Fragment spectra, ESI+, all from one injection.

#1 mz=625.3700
strong: 131.086; 227.128; 95.086; 125.096; 97.101; 107.086; 109.101; 81.070; 83.086; 189.113
Interpretation: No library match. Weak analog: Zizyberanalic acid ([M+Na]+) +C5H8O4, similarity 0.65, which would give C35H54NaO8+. Formula candidates: C32H53N2O10+ (96% of fragment height); C30H58O11P+ (100% of fragment height); C35H54NaO8+ (100% of fragment height). By mass alone: 131.086 C10H11+, 109.101 C8H13+, 107.086 C8H11+, 97.101 C7H13+, 95.086 C7H11+, 83.086 C6H11+, 81.070 C6H9+. RT 356 s.

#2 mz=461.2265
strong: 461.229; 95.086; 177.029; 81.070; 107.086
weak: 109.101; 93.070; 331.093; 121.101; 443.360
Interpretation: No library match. No confident formula. By mass alone: 109.101 C8H13+, 107.086 C8H11+, 95.086 C7H11+, 93.070 C7H9+, 81.070 C6H9+. RT 355 s.

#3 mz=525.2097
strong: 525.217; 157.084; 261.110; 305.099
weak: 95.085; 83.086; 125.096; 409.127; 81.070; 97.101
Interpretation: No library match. Formula candidates: C27H34NaO9+ (100% of fragment height). By mass alone: 97.101 C7H13+, 95.085 C7H11+, 83.086 C6H11+, 81.070 C6H9+. RT 361 s.

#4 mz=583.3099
strong: 583.304; 125.096; 423.237; 439.232; 95.086; 81.070; 107.085; 97.101; 189.112; 455.228
Interpretation: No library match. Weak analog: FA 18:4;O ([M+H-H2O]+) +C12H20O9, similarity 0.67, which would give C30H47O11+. Formula candidates: C30H47O11+ (100% of fragment height). By mass alone: 107.085 C8H11+, 97.101 C7H13+, 95.086 C7H11+, 81.070 C6H9+. RT 355 s.

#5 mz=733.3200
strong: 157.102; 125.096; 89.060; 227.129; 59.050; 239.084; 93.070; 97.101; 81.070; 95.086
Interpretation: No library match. Formula candidates: C39H50NaO12+ (97% of fragment height). By mass alone: 157.102 C12H13+, 97.101 C7H13+, 95.086 C7H11+, 93.070 C7H9+, 89.060 C4H9O2+, 81.070 C6H9+, 59.050 C3H7O+. RT 360 s.

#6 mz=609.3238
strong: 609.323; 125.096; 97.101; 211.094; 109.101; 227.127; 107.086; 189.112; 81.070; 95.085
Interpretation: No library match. Formula candidates: C30H50NaO11+ (94% of fragment height). By mass alone: 109.101 C8H13+, 107.086 C8H11+, 97.101 C7H13+, 95.085 C7H11+, 81.070 C6H9+. RT 359 s.

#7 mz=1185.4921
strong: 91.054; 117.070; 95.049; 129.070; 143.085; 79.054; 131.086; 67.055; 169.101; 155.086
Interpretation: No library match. No confident formula. By mass alone: 169.101 C13H13+, 155.086 C12H11+, 143.085 C11H11+, 131.086 C10H11+, 129.070 C10H9+, 117.070 C9H9+, 95.049 C6H7O+, 91.054 C7H7+, 79.054 C6H7+, 67.055 C5H7+. RT 359 s.

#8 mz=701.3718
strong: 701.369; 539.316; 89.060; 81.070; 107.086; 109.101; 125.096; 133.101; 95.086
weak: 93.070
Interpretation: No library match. Formula candidates: C30H57N2O16+ (100% of fragment height). By mass alone: 109.101 C8H13+, 107.086 C8H11+, 95.086 C7H11+, 93.070 C7H9+, 89.060 C4H9O2+, 81.070 C6H9+. RT 357 s.

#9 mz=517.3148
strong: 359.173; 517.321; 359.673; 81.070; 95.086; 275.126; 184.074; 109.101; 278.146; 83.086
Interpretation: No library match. No confident formula. By mass alone: 109.101 C8H13+, 95.086 C7H11+, 83.086 C6H11+, 81.070 C6H9+. RT 357 s.

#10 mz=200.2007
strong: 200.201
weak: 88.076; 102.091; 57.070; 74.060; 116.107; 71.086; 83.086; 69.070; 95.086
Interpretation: Likely Dodecanamide, CCCCCCCCCCCC(N)=O or a close isomer (C12H25NO, [M+H]+). Class: Fatty Acyls. RT 359 s.
Ranked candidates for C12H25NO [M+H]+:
76% Dodecanamide, CCCCCCCCCCCC(N)=O
24% other
Annotated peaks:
m/z 57.070 C4H9+ (C8H17NO lost)
m/z 69.070 C5H9+ (C7H17NO lost)
m/z 71.086 C5H11+ (C7H15NO lost)
m/z 74.060 C3H8NO+ (C9H18 lost)
m/z 83.086 C6H11+ (C6H15NO lost)
m/z 88.076 C4H10NO+ (C8H16 lost)
m/z 95.086 C7H11+ (C5H15NO lost)
m/z 102.091 C5H12NO+ (C7H14 lost)
m/z 116.107 C6H14NO+ (C6H12 lost)
m/z 200.201 precursor

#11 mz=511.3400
strong: 511.341
weak: 125.096; 95.086; 97.101; 81.070; 107.086; 83.086; 109.101; 249.184; 93.070
Interpretation: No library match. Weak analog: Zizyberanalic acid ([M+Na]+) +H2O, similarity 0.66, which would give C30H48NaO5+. Formula candidates: C32H47O5+ (100% of fragment height). By mass alone: 109.101 C8H13+, 107.086 C8H11+, 97.101 C7H13+, 95.086 C7H11+, 93.070 C7H9+, 83.086 C6H11+, 81.070 C6H9+. RT 354 s.

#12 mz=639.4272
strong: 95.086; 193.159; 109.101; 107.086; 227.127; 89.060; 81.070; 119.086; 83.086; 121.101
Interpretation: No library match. No confident formula. By mass alone: 119.086 C9H11+, 109.101 C8H13+, 107.086 C8H11+, 95.086 C7H11+, 89.060 C4H9O2+, 83.086 C6H11+, 81.070 C6H9+. RT 360 s.

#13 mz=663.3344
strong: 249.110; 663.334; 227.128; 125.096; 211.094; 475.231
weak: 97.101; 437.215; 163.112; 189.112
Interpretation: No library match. Formula candidates: C33H52NaO12+ (97% of fragment height). By mass alone: 163.112 C11H15O+, 97.101 C7H13+. RT 358 s.

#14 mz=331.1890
strong: 331.189; 285.185
weak: 95.086; 121.101; 81.070; 93.070; 215.107; 109.101; 107.086; 197.012
Interpretation: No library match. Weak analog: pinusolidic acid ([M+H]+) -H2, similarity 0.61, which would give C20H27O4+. Formula candidates: C20H27O4+ (87% of fragment height). The first would be C20H26O4 as [M+H]+. Under C20H27O4+: fragment formulas: 285.185 C19H25O2+, 215.107 C14H15O2+, 109.101 C8H13+, 107.086 C8H11+, 95.086 C7H11+, 93.070 C7H9+, 81.070 C6H9+. Neutral losses: CH2O2 to 285.185. RT 356 s.

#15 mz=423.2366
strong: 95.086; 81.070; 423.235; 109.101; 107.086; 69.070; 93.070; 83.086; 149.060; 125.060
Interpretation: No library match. Formula candidates: C23H35O7+ (95% of fragment height). By mass alone: 125.060 C7H9O2+, 109.101 C8H13+, 107.086 C8H11+, 95.086 C7H11+, 93.070 C7H9+, 83.086 C6H11+, 81.070 C6H9+, 69.070 C5H9+. RT 356 s.

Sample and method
Organism or sample type: Homo sapiens
Acquired on: Q Exactive
Study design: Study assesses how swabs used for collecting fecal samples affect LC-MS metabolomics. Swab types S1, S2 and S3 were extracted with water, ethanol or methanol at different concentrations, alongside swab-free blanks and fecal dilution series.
Swab type: S3
Method: C18 RP-UHPLC Q Exactive positive
Material: feces
Extract: 90% methanol
Data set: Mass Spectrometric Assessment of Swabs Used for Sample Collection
Tags: Swab, metabolomics, GNPS, feces
